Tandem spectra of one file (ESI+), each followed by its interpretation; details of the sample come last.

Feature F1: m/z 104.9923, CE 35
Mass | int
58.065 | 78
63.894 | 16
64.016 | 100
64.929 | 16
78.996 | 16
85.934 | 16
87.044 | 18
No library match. No confident formula. tR 446 s.

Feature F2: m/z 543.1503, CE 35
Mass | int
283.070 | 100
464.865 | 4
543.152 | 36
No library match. No confident formula. tR 446 s.

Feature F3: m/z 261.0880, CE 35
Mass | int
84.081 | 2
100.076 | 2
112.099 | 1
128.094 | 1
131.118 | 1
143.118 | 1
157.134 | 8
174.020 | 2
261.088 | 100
[M+Na]+ of C8H18N2O4S, probably 4-(2-Hydroxyethyl)-1-piperazineethanesulfonic acid, O=S(=O)(O)CCN1CCN(CCO)CC1. Likely class: Diazinanes. (p = 0.88). tR 447 s.
Structure candidates for C8H18N2O4S [M+Na]+, most likely first: 4-(2-Hydroxyethyl)-1-piperazineethanesulfonic acid, O=S(=O)(O)CCN1CCN(CCO)CC1 0.88; not listed 0.12
Peak assignments: m/z 261.088 precursor; m/z 174.020 C4H9NNaO3S+ (C4H9NO lost); m/z 157.134 C8H17N2O+ from *CCN1CCN(CCO)CC1; m/z 143.118 C7H15N2O+ from *CN1CCN(CCO)CC1; m/z 131.118 C6H15N2O+ from *N1CCN(CCO)CC1; m/z 100.076 C5H10NO+; m/z 84.081 C5H10N+

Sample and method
Organism: Homo sapiens
Acquired on: Thermo Orbitrap Fusion Lumos Tribrid
Clinical group: leukemia
Material: pre-infusion CD19 CAR-T cells
Method: HILIC positive mode
Sample: sample source: CAR-T cells; outcome: Short term responders
Dataset: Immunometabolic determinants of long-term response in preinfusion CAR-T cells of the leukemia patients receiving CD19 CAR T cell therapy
